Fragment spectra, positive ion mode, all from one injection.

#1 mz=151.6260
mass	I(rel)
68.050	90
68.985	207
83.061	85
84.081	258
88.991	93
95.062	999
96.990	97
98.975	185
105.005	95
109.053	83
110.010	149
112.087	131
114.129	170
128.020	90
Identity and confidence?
Formula: undetermined. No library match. tR 14 s.

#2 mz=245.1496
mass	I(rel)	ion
70.066	204	C4H8N+ (loss of C7H13NO4)
84.045	71	C4H6NO+ (loss of C7H15NO3)
84.082	198	C5H10N+ (loss of C6H11NO4)
100.077	98	C5H10NO+ (loss of C6H11NO3)
101.079	38
110.071	48
112.077	50
114.056	187	C5H8NO2+ (loss of C6H13NO2)
116.069	60
130.088	71
140.071	169	C7H10NO2+ (loss of C4H11NO2)
158.085	63	C10H10N2+•
229.153	62
245.150	999	C11H21N2O4+ (precursor)
Best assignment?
The ion is C11H21N2O4+. This scan alone may not settle the call. tR 16 s.

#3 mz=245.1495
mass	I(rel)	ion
70.067	158
72.081	57	C4H10N+ (loss of C7H11NO4)
84.083	59
84.958	58
100.076	130	C5H10NO+ (loss of C6H11NO3)
110.064	67
112.113	78	C7H14N+ (loss of C4H7NO4)
114.056	179	C5H8NO2+ (loss of C6H13NO2)
116.071	69	C5H10NO2+ (loss of C6H11NO2)
130.049	62
140.072	213	C7H10NO2+ (loss of C4H11NO2)
158.081	55	C7H12NO3+ (loss of C4H9NO)
229.157	54
245.149	999	C11H21N2O4+ (precursor)
What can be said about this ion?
Likely formula C11H21N2O4 ([M]+, ion C11H21N2O4+). Likely class: Carboxylic acids and derivatives. This scan alone may not settle the call. tR 17 s.
Structure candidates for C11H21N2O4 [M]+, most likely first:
- 0.16 C[N+](C)(C)C(CO)C(=O)N1CCCC1C(=O)O (in silico)
- 0.84 none of these

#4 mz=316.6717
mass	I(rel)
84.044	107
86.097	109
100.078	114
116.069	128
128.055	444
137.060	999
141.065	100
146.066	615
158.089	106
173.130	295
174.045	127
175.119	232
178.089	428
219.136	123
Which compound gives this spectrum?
Fragments with one fitting formula: 86.097 C5H12N+, 84.044 C4H6NO+. Formula: undetermined. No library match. tR 31 s.

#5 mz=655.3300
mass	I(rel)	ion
114.055	77	C5H8NO2+
142.051	154	C6H8NO3+
187.107	88
227.103	62	C10H15N2O4+
231.135	600
232.139	86
328.151	157	C14H22N3O6+
381.177	60
425.201	160	C14H29N6O9+
445.229	87	C19H33N4O8+
558.276	657
559.282	166
560.276	61
655.329	999	C29H47N6O11+ (precursor)
Annotation?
Likely formula C29H46N6O11 ([M+H]+, ion C29H47N6O11+). Likely class: Carboxylic acids and derivatives. tR 39 s.
Structure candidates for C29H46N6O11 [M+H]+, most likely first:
- 0.16 CC(C)C(NC(=O)C1CC(O)CN1C(=O)C(NC(=O)C1CC(O)CN1C(=O)C1CC(O)CN1C(=O)C1CCCN1)C(C)O)C(=O)O (in silico)
- 0.84 none of these

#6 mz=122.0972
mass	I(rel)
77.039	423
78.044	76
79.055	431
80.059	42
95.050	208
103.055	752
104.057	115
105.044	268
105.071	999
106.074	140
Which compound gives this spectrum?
Losses from the precursor: NH3 to 105.071, C2H7N to 77.039. Fragments with one fitting formula: 105.071 C8H9+, 77.039 C6H5+. Formula: undetermined. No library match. tR 40 s.

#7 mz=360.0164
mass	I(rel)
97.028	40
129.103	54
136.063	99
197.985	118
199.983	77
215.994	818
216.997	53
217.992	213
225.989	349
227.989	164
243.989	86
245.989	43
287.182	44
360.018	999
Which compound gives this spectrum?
Formula: undetermined. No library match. tR 64 s.

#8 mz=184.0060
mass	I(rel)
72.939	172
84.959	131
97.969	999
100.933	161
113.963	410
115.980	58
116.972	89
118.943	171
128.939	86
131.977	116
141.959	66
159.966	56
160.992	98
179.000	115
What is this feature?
Likely inorganic or metal-containing ion. tR 68 s.

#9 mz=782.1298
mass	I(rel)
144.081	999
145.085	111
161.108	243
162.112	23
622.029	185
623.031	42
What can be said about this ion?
Fragments with one fitting formula: 161.108 C10H13N2+, 144.081 C10H10N+. Formula: undetermined. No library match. tR 70 s.

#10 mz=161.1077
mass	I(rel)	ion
91.055	57	C7H7+ (loss of C3H6N2)
103.054	26
115.054	171	C9H7+ (loss of CH6N2)
116.059	43
117.069	215	C9H9+ (loss of CH4N2)
118.069	29
127.054	58
128.055	27
142.064	22
143.073	420	C10H9N+•
144.081	999	C10H10N+ (loss of NH3)
145.084	100
155.062	106
What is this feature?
[M+H]+ of C10H12N2, probably Tryptamine, NCCc1c[nH]c2ccccc12. Likely class: Indoles and derivatives. tR 73 s.
Structure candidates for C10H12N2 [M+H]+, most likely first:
- 0.83 Tryptamine, NCCc1c[nH]c2ccccc12
- 0.17 none of these

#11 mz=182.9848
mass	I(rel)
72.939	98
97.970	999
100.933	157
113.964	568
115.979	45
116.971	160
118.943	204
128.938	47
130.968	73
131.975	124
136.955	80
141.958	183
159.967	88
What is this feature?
Likely inorganic or metal-containing ion. tR 77 s.

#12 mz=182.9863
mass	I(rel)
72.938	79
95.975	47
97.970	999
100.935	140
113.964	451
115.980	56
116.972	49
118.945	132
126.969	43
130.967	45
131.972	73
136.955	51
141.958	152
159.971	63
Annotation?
Likely inorganic or metal-containing ion. tR 120 s.

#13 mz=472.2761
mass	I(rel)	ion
72.082	100
86.096	70	C5H12N+
120.081	73	C8H10N+
129.102	122	C6H13N2O+
136.076	80	C8H10NO+
143.117	52
159.113	489	C7H15N2O2+
171.113	54	C8H15N2O2+
173.088	67
175.092	61
187.107	999
188.110	95
199.114	56
235.125	76
Annotation?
Ion formula probably C21H38N5O7+. tR 146 s.

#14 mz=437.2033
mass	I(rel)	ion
116.071	106	C5H10NO2+
122.061	38
133.079	40
136.073	25
149.069	26
167.083	29
179.082	34
195.077	999	C9H11N2O3+
196.080	110
213.086	25
223.071	937	C10H11N2O4+
224.075	230
294.142	70
322.142	43	C15H20N3O5+ (loss of C5H9NO2)
Annotation?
Ion formula probably C20H29N4O7+. tR 147 s.

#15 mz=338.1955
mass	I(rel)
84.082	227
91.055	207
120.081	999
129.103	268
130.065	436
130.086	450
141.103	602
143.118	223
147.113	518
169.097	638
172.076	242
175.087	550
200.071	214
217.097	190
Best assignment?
Fragments with one fitting formula: 147.113 C6H15N2O2+, 143.118 C7H15N2O+, 141.103 C7H13N2O+, 130.065 C9H8N+, 129.103 C6H13N2O+, 120.081 C8H10N+. Often a marker: 130.065 (indole methylene), 120.081 (phenylalanine immonium); isomers are possible. Formula: undetermined. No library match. tR 161 s.

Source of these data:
Organism or sample type: Acinonyx jubatus
MS platform: maXis
This injection: material: feces; method: C18 UHPLC, maXis Q-TOF, positive mode; treatment: beef-only diet; extract: 50% methanol
Study: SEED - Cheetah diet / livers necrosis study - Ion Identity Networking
